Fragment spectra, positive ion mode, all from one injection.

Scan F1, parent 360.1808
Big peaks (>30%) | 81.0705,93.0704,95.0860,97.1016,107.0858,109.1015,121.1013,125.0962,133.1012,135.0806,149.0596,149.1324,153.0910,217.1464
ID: Tentative composition C20H26NO5+. Estimated probability 0.77. Eluted at 309 s.
Peaks:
  m/z 217.1464 C14H19NO+•
  m/z 153.0910 C9H13O2+
  m/z 149.1324 C11H17+
  m/z 149.0596 C9H9O2+
  m/z 135.0806 C9H11O+
  m/z 133.1012 C10H13+
  m/z 121.1013 C9H13+
  m/z 109.1015 C8H13+
  m/z 107.0858 C8H11+
  m/z 97.1016 C7H13+
  m/z 95.0860 C7H11+
  m/z 93.0704 C7H9+
  m/z 81.0705 C6H9+

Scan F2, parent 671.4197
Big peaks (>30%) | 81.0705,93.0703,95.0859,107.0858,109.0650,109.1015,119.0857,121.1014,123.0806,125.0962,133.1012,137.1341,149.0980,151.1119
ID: By mass alone: 151.1119 C10H15O+, 133.1012 C10H13+, 121.1014 C9H13+, 119.0857 C9H11+, 109.1015 C8H13+, 109.0650 C7H9O+, 107.0858 C8H11+, 95.0859 C7H11+, 93.0703 C7H9+, 81.0705 C6H9+. No confident formula. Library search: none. Eluted at 309 s.

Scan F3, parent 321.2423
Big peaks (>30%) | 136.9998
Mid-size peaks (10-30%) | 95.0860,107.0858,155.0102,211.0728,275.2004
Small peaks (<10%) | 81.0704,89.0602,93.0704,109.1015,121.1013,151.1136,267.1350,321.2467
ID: C20H33O3+; most likely C20H32O3 as [M+H]+. No structure assigned. Some main peaks are unassigned, so the spectrum may be mixed. Eluted at 311 s.

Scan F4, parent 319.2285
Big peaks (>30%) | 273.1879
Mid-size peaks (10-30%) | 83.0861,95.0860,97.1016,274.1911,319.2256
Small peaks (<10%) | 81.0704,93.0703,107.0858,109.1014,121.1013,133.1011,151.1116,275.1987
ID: Tentative composition C20H31O3+. A better scan would help confirm this. Some main peaks are unassigned, so the spectrum may be mixed. Eluted at 314 s.

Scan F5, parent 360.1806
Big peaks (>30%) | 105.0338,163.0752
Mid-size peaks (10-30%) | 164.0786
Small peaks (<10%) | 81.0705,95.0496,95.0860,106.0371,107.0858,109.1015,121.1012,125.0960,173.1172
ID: Tentatively Di(propylene glycol) dibenzoate, CC(COCC(C)OC(=O)c1ccccc1)OC(=O)c1ccccc1 (C20H22O5, [M+NH4]+). Class: Benzene and substituted derivatives. Estimated probability 0.63. Eluted at 317 s.
Peaks:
  m/z 163.0752 C10H11O2+
  m/z 105.0338 C7H5O+
Ranked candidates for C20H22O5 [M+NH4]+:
  Di(propylene glycol) dibenzoate, CC(COCC(C)OC(=O)c1ccccc1)OC(=O)c1ccccc1 (63%)
  2-(2-benzoyloxypropoxy)propyl benzoate, CC(COC(=O)c1ccccc1)OCC(C)OC(=O)c1ccccc1 (14%)
  2-(1-benzoyloxypropan-2-yloxy)propyl benzoate, CC(COC(=O)c1ccccc1)OC(C)COC(=O)c1ccccc1 (6%)
  3-(3-benzoyloxypropoxy)propyl benzoate, O=C(OCCCOCCCOC(=O)c1ccccc1)c1ccccc1 (4%)
  other (13%)

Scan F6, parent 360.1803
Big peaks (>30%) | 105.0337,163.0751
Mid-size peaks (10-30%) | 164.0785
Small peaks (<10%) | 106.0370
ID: Tentatively Di(propylene glycol) dibenzoate, CC(COCC(C)OC(=O)c1ccccc1)OC(=O)c1ccccc1 (C20H22O5, [M+NH4]+). Class: Benzene and substituted derivatives. Estimated probability 0.63. Eluted at 322 s.
Peaks:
  m/z 163.0751 C10H11O2+
  m/z 105.0337 C7H5O+
Ranked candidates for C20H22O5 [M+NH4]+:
  Di(propylene glycol) dibenzoate, CC(COCC(C)OC(=O)c1ccccc1)OC(=O)c1ccccc1 (63%)
  2-(2-benzoyloxypropoxy)propyl benzoate, CC(COC(=O)c1ccccc1)OCC(C)OC(=O)c1ccccc1 (14%)
  2-(1-benzoyloxypropan-2-yloxy)propyl benzoate, CC(COC(=O)c1ccccc1)OC(C)COC(=O)c1ccccc1 (6%)
  3-(3-benzoyloxypropoxy)propyl benzoate, O=C(OCCCOCCCOC(=O)c1ccccc1)c1ccccc1 (4%)
  other (13%)

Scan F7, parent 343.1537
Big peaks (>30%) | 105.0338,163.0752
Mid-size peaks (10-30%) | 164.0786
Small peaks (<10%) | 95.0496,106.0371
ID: Tentatively Di(propylene glycol) dibenzoate, CC(COCC(C)OC(=O)c1ccccc1)OC(=O)c1ccccc1 (C20H22O5, [M+H]+). Class: Benzene and substituted derivatives. Estimated probability 0.61. Eluted at 323 s.
Peaks:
  m/z 163.0752 C10H11O2+
  m/z 105.0338 C7H5O+
Ranked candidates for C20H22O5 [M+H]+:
  Di(propylene glycol) dibenzoate, CC(COCC(C)OC(=O)c1ccccc1)OC(=O)c1ccccc1 (61%)
  2-(2-benzoyloxypropoxy)propyl benzoate, CC(COC(=O)c1ccccc1)OCC(C)OC(=O)c1ccccc1 (11%)
  3-(3-benzoyloxypropoxy)propyl benzoate, O=C(OCCCOCCCOC(=O)c1ccccc1)c1ccccc1 (10%)
  2-(1-benzoyloxypropan-2-yloxy)propyl benzoate, CC(COC(=O)c1ccccc1)OC(C)COC(=O)c1ccccc1 (9%)
  other (9%)

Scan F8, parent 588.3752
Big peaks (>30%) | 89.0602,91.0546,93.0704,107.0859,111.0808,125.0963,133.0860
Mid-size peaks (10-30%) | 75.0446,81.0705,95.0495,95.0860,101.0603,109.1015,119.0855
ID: C30H54NO10+; most likely C30H50O10 as [M+NH4]+. No structure assigned. Estimated probability 0.76. Eluted at 323 s.
Peaks:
  m/z 133.0860 C6H13O3+
  m/z 119.0855 C9H11+
  m/z 111.0808 C7H11O+
  m/z 109.1015 C8H13+
  m/z 107.0859 C8H11+
  m/z 101.0603 C5H9O2+
  m/z 95.0860 C7H11+
  m/z 95.0495 C6H7O+
  m/z 93.0704 C7H9+
  m/z 91.0546 C7H7+
  m/z 89.0602 C4H9O2+
  m/z 81.0705 C6H9+
  m/z 75.0446 C3H7O2+

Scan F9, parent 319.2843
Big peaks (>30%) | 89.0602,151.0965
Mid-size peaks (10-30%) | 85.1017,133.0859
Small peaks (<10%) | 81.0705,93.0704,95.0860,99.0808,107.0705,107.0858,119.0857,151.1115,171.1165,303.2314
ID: Likely Triethylene Glycol Monododecyl Ether, CCCCCCCCCCCCOCCOCCOCCO or a close isomer (C18H38O4, [M+H]+). Class: Organooxygen compounds. Estimated probability 0.73. Eluted at 324 s.
Peaks:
  m/z 151.1115 C10H15O+
  m/z 151.0965 C6H15O4+
  m/z 119.0857 C9H11+
  m/z 107.0858 C8H11+
  m/z 107.0705 C4H11O3+
  m/z 99.0808 C6H11O+
  m/z 95.0860 C7H11+
  m/z 93.0704 C7H9+
  m/z 85.1017 C6H13+
  m/z 81.0705 C6H9+
Ranked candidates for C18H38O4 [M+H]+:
  Triethylene Glycol Monododecyl Ether, CCCCCCCCCCCCOCCOCCOCCO (73%)
  other (27%)

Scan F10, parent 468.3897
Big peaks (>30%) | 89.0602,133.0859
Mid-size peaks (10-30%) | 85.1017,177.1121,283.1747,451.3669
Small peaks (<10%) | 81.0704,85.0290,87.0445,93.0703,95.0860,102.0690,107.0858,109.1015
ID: C24H54NO7+; most likely C24H50O7 as [M+NH4]+. No structure assigned. Class: Organooxygen compounds. Estimated probability 0.78. Eluted at 325 s.
Peaks:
  m/z 283.1747 C12H27O7+
  m/z 109.1015 C8H13+
  m/z 107.0858 C8H11+
  m/z 95.0860 C7H11+
  m/z 93.0703 C7H9+
  m/z 87.0445 C4H7O2+
  m/z 85.1017 C6H13+
  m/z 85.0290 C4H5O2+
  m/z 81.0704 C6H9+
Ranked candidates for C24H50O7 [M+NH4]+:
  Hexaethylene glycol monododecyl ether, CCCCCCCCCCCCOCCOCCOCCOCCOCCOCCO (38%)
  CCCCCCCCCCC(C)OCCOCCOCCOCCOCCOCCO (in silico) (5%)
  other (57%)

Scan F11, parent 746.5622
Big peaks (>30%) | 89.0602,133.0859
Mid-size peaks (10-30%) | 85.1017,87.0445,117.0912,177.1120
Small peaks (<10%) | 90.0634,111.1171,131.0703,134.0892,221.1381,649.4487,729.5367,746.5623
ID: [M+NH4]+ of C37H76O13; a weak lead is CCCCCCCCCCCCCOCCOCCOCCOCCOCCOCCOCCOCCOCCOCCOCCOCCO or something close to it. Estimated probability 0.51. Eluted at 328 s.
Peaks:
  m/z 746.5623 C37H80NO13+ (precursor)
  m/z 221.1381 C10H21O5+
  m/z 177.1120 C8H17O4+
  m/z 133.0859 C6H13O3+
  m/z 117.0912 C6H13O2+
  m/z 111.1171 C8H15+
  m/z 89.0602 C4H9O2+
  m/z 87.0445 C4H7O2+
  m/z 85.1017 C6H13+
Ranked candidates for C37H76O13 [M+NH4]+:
  CCCCCCCCCCCCCOCCOCCOCCOCCOCCOCCOCCOCCOCCOCCOCCOCCO (37%)
  CC(C)CCCCCCCCCCOCCOCCOCCOCCOCCOCCOCCOCCOCCOCCOCCOCCO (4%)
  other (59%)

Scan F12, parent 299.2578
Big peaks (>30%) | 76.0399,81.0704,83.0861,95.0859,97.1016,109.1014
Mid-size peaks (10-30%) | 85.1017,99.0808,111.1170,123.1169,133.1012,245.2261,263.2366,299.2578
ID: C18H35O3+; most likely C18H34O3 as [M+H]+. No structure assigned. Estimated probability 0.79. Eluted at 329 s.
Peaks:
  m/z 299.2578 C18H35O3+ (precursor)
  m/z 263.2366 C18H31O+ loss of 2 H2O
  m/z 245.2261 C18H29+ loss of 3 H2O
  m/z 133.1012 C10H13+
  m/z 123.1169 C9H15+
  m/z 111.1170 C8H15+
  m/z 109.1014 C8H13+
  m/z 99.0808 C6H11O+
  m/z 97.1016 C7H13+
  m/z 95.0859 C7H11+
  m/z 85.1017 C6H13+
  m/z 83.0861 C6H11+
  m/z 81.0704 C6H9+
Ranked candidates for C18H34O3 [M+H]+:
  FA 18:1+1O, CCCCCCCCC1OC1CCCCCCCC(=O)O (31%)
  10-Oxooctadecanoic acid, CCCCCCCCC(=O)CCCCCCCCC(=O)O (5%)
  12-Oxooctadecanoic acid, CCCCCCC(=O)CCCCCCCCCCC(=O)O (4%)
  other (60%)

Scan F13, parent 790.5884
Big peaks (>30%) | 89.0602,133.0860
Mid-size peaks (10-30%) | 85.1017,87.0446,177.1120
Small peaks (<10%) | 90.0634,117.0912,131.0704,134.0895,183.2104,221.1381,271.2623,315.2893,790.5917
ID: C39H84NO14+; most likely C39H80O14 as [M+NH4]+. No structure assigned. Estimated probability 0.84. Eluted at 335 s.
Peaks:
  m/z 790.5917 C39H84NO14+ (precursor)
  m/z 177.1120 C8H17O4+
  m/z 133.0860 C6H13O3+
  m/z 131.0704 C6H11O3+
  m/z 117.0912 C6H13O2+
  m/z 89.0602 C4H9O2+
  m/z 87.0446 C4H7O2+
  m/z 85.1017 C6H13+
Ranked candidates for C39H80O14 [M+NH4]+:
  CCCCCCCCCCCCCOCCOCCOCCOCCOCCOCCOCCOCCOCCOCCOCCOCCOCCO (45%)
  CC(C)CCCCCCCCCCOCCOCCOCCOCCOCCOCCOCCOCCOCCOCCOCCOCCOCCO (5%)
  other (50%)

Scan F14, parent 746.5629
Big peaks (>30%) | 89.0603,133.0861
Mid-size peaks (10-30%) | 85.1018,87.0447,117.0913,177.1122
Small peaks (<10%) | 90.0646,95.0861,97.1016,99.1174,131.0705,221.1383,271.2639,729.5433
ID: [M+NH4]+ of C37H76O13; a weak lead is CCCCCCCCCCCCCOCCOCCOCCOCCOCCOCCOCCOCCOCCOCCOCCOCCO or something close to it. Estimated probability 0.50. Eluted at 339 s.
Peaks:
  m/z 271.2639 C17H35O2+
  m/z 221.1383 C10H21O5+
  m/z 177.1122 C8H17O4+
  m/z 133.0861 C6H13O3+
  m/z 131.0705 C6H11O3+
  m/z 117.0913 C6H13O2+
  m/z 97.1016 C7H13+
  m/z 95.0861 C7H11+
  m/z 89.0603 C4H9O2+
  m/z 87.0447 C4H7O2+
  m/z 85.1018 C6H13+
Ranked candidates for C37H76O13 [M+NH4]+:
  CCCCCCCCCCCCCOCCOCCOCCOCCOCCOCCOCCOCCOCCOCCOCCOCCO (37%)
  CC(C)CCCCCCCCCCOCCOCCOCCOCCOCCOCCOCCOCCOCCOCCOCCOCCO (4%)
  other (59%)

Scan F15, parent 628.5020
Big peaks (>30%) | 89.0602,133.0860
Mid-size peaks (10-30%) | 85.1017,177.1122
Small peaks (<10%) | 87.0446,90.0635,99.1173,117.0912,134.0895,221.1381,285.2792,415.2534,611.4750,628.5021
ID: [M+NH4]+ of C32H66O10; a weak lead is CCCCCCCCCCCCCCOCCOCCOCCOCCOCCOCCOCCOCCOCCO or something close to it. Class: Organooxygen compounds. Estimated probability 0.61. Eluted at 340 s.
Peaks:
  m/z 628.5021 C32H70NO10+ (precursor)
  m/z 611.4750 C32H67O10+ loss of NH3
  m/z 415.2534 C18H39O10+
  m/z 285.2792 C18H37O2+
  m/z 221.1381 C10H21O5+
  m/z 177.1122 C8H17O4+
  m/z 133.0860 C6H13O3+
  m/z 117.0912 C6H13O2+
  m/z 99.1173 C7H15+
  m/z 89.0602 C4H9O2+
  m/z 87.0446 C4H7O2+
  m/z 85.1017 C6H13+
Ranked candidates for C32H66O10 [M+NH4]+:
  CCCCCCCCCCCCCCOCCOCCOCCOCCOCCOCCOCCOCCOCCO (61%)
  other (39%)

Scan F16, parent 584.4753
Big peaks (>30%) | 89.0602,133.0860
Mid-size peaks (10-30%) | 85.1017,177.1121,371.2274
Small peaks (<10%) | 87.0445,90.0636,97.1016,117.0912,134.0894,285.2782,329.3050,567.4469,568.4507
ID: [M+NH4]+ of C30H62O9; a weak lead is CCCCCCCCCCCCCCOCCOCCOCCOCCOCCOCCOCCOCCO or something close to it. Class: Organooxygen compounds. Estimated probability 0.64. Eluted at 341 s.
Peaks:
  m/z 567.4469 C30H63O9+ loss of NH3
  m/z 371.2274 C16H35O9+
  m/z 285.2782 C18H37O2+
  m/z 177.1121 C8H17O4+
  m/z 133.0860 C6H13O3+
  m/z 117.0912 C6H13O2+
  m/z 89.0602 C4H9O2+
  m/z 87.0445 C4H7O2+
  m/z 85.1017 C6H13+
Ranked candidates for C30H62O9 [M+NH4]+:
  CCCCCCCCCCCCCCOCCOCCOCCOCCOCCOCCOCCOCCO (64%)
  other (36%)

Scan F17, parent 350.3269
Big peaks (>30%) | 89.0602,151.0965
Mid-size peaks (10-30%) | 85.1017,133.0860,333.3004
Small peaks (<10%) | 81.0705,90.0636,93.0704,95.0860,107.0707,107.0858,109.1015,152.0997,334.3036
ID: [M+NH4]+ of C19H40O4; a weak lead is 2-[2-(2-tridecoxyethoxy)ethoxy]ethanol, CCCCCCCCCCCCCOCCOCCOCCO or something close to it. Estimated probability 0.52. Eluted at 343 s.
Peaks:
  m/z 333.3004 C19H41O4+ loss of NH3
  m/z 151.0965 C6H15O4+
  m/z 109.1015 C8H13+
  m/z 107.0858 C8H11+
  m/z 107.0707 C4H11O3+
  m/z 95.0860 C7H11+
  m/z 85.1017 C6H13+
  m/z 81.0705 C6H9+
Ranked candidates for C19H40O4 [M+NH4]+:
  2-[2-(2-tridecoxyethoxy)ethoxy]ethanol, CCCCCCCCCCCCCOCCOCCOCCO (45%)
  2-[2-(2-tridecan-2-yloxyethoxy)ethoxy]ethanol, CCCCCCCCCCCC(C)OCCOCCOCCO (9%)
  other (46%)

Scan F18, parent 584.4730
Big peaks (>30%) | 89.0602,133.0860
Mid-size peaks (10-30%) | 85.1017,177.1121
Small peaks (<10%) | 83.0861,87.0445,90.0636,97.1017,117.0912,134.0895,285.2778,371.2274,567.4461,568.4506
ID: [M+NH4]+ of C30H62O9; a weak lead is CCCCCCCCCCCCCCOCCOCCOCCOCCOCCOCCOCCOCCO or something close to it. Class: Organooxygen compounds. Estimated probability 0.65. Eluted at 347 s.
Peaks:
  m/z 567.4461 C30H63O9+ loss of NH3
  m/z 371.2274 C16H35O9+
  m/z 285.2778 C18H37O2+
  m/z 177.1121 C8H17O4+
  m/z 133.0860 C6H13O3+
  m/z 117.0912 C6H13O2+
  m/z 97.1017 C7H13+
  m/z 89.0602 C4H9O2+
  m/z 87.0445 C4H7O2+
  m/z 85.1017 C6H13+
Ranked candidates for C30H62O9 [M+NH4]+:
  CCCCCCCCCCCCCCOCCOCCOCCOCCOCCOCCOCCOCCO (65%)
  other (35%)

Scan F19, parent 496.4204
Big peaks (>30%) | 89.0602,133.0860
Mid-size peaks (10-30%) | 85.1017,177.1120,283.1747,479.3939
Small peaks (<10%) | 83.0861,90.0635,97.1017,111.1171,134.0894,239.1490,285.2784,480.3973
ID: [M+NH4]+ of C26H54O7; a weak lead is 3,6,9,12,15,18-Hexaoxadotriacontan-1-ol, CCCCCCCCCCCCCCOCCOCCOCCOCCOCCOCCO or something close to it. Class: Organooxygen compounds. Estimated probability 0.59. Eluted at 348 s.
Peaks:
  m/z 479.3939 C26H55O7+ loss of NH3
  m/z 283.1747 C12H27O7+
  m/z 85.1017 C6H13+
Ranked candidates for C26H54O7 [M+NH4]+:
  3,6,9,12,15,18-Hexaoxadotriacontan-1-ol, CCCCCCCCCCCCCCOCCOCCOCCOCCOCCOCCO (59%)
  other (41%)

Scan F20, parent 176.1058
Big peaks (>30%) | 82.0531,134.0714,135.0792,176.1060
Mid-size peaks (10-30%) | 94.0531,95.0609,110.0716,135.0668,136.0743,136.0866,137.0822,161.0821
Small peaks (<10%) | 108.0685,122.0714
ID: By mass alone: 136.0866 C7H10N3+, 134.0714 C7H8N3+, 122.0714 C6H8N3+. No confident formula. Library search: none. Eluted at 350 s.

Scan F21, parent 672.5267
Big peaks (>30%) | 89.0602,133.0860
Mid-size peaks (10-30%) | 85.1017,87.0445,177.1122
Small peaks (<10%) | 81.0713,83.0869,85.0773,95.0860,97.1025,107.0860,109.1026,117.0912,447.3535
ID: C34H74NO11+; most likely C34H70O11 as [M+NH4]+. No structure assigned. Class: Organooxygen compounds. Estimated probability 0.75. Eluted at 350 s.
Peaks:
  m/z 177.1122 C8H17O4+
  m/z 133.0860 C6H13O3+
  m/z 117.0912 C6H13O2+
  m/z 107.0860 C8H11+
  m/z 95.0860 C7H11+
  m/z 89.0602 C4H9O2+
  m/z 87.0445 C4H7O2+
  m/z 85.1017 C6H13+
Ranked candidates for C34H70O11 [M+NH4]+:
  CCCCCCCCCCCCCCOCCOCCOCCOCCOCCOCCOCCOCCOCCOCCO (27%)
  other (73%)

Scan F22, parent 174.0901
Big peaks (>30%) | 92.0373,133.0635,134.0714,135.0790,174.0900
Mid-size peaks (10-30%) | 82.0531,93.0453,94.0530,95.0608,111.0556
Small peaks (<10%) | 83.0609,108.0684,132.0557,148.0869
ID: By mass alone: 134.0714 C7H8N3+, 132.0557 C7H6N3+. No confident formula. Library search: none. Eluted at 354 s.

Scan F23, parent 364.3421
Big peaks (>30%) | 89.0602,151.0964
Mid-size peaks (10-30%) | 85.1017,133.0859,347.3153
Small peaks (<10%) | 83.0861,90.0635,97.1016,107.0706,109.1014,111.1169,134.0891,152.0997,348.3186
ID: [M+NH4]+ of C20H42O4; a weak lead is 2-[2-(2-tetradecoxyethoxy)ethoxy]ethanol, CCCCCCCCCCCCCCOCCOCCOCCO or something close to it. Class: Organooxygen compounds. Estimated probability 0.61. Eluted at 355 s.
Peaks:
  m/z 347.3153 C20H43O4+ loss of NH3
  m/z 151.0964 C6H15O4+
  m/z 109.1014 C8H13+
  m/z 107.0706 C4H11O3+
  m/z 85.1017 C6H13+
Ranked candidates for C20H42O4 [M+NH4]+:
  2-[2-(2-tetradecoxyethoxy)ethoxy]ethanol, CCCCCCCCCCCCCCOCCOCCOCCO (61%)
  other (39%)

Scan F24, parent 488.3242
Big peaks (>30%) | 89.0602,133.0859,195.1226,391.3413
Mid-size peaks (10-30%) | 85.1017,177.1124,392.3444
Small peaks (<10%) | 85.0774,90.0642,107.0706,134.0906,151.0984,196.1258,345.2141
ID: Likely CCCCCCCCCCCCCCOCCOCCOCCOCCOS(=O)(=O)O or a close isomer (C22H46O8S, [M+NH4]+). Estimated probability 0.73. Eluted at 355 s.
Peaks:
  m/z 391.3413 C22H47O5+ loss of H3NO3S
  m/z 195.1226 C8H19O5+
  m/z 177.1124 C8H17O4+
  m/z 133.0859 C6H13O3+
  m/z 107.0706 C4H11O3+
  m/z 89.0602 C4H9O2+
  m/z 85.1017 C6H13+
Ranked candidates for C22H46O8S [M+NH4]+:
  CCCCCCCCCCCCCCOCCOCCOCCOCCOS(=O)(=O)O (73%)
  other (27%)

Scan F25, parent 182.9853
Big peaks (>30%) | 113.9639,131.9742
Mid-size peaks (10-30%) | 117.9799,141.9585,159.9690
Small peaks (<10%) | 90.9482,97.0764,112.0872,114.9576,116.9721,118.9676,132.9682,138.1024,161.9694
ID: Likely inorganic or metal-containing ion. Estimated probability 0.80. Eluted at 356 s.

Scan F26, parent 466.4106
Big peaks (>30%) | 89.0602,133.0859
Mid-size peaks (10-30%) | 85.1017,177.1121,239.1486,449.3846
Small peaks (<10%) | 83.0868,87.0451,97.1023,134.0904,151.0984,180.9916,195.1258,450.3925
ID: [M+NH4]+ of C25H52O6; a weak lead is CCCCCCCCCCCCCCCOCCOCCOCCOCCOCCO or something close to it. Class: Organooxygen compounds. Estimated probability 0.54. Eluted at 357 s.
Peaks:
  m/z 449.3846 C25H53O6+ loss of NH3
  m/z 239.1486 C10H23O6+
  m/z 85.1017 C6H13+
Ranked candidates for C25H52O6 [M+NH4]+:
  CCCCCCCCCCCCCCCOCCOCCOCCOCCOCCO (54%)
  other (46%)

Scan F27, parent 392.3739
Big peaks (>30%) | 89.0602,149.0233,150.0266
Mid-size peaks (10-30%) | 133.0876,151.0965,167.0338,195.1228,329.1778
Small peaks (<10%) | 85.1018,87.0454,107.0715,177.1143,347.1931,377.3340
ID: C22H50NO4+; most likely C22H46O4 as [M+NH4]+. No structure assigned. Eluted at 357 s.

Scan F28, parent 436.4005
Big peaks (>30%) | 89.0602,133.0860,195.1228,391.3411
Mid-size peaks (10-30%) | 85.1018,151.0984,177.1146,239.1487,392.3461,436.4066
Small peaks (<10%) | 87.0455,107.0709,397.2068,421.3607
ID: C24H54NO5+; most likely C24H50O5 as [M+NH4]+. No structure assigned. Estimated probability 0.82. Eluted at 358 s.
Peaks:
  m/z 391.3411 C22H47O5+ loss of C2H7N
  m/z 195.1228 C8H19O5+
  m/z 107.0709 C4H11O3+
  m/z 85.1018 C6H13+
Ranked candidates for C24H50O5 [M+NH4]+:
  2-[2-[2-(2-hexadecoxyethoxy)ethoxy]ethoxy]ethanol, CCCCCCCCCCCCCCCCOCCOCCOCCOCCO (50%)
  other (50%)

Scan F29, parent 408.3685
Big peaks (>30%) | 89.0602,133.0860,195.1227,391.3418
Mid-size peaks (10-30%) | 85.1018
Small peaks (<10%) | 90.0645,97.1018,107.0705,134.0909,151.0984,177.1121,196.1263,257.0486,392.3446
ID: [M+NH4]+ of C22H46O5; a weak lead is 2-[2-[2-(2-tetradecoxyethoxy)ethoxy]ethoxy]ethanol, CCCCCCCCCCCCCCOCCOCCOCCOCCO or something close to it. Class: Organooxygen compounds. Estimated probability 0.69. Eluted at 358 s.
Peaks:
  m/z 391.3418 C22H47O5+ loss of NH3
  m/z 195.1227 C8H19O5+
  m/z 107.0705 C4H11O3+
  m/z 97.1018 C7H13+
  m/z 85.1018 C6H13+
Ranked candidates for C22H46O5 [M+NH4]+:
  2-[2-[2-(2-tetradecoxyethoxy)ethoxy]ethoxy]ethanol, CCCCCCCCCCCCCCOCCOCCOCCOCCO (69%)
  other (31%)

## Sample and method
Sample origin: Homo sapiens
MS platform: Q Exactive
Preparation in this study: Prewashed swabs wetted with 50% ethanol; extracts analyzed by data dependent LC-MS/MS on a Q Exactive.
Study design: Skin and clothing surfaces of volunteers were swabbed to map the chemicals found on the body and belongings. Samples from head, hands, face, pants and shoes were collected from several volunteers and analyzed by untargeted MS/MS.
Material: skin and surface swab
Extract: 50% ethanol swab
Dataset: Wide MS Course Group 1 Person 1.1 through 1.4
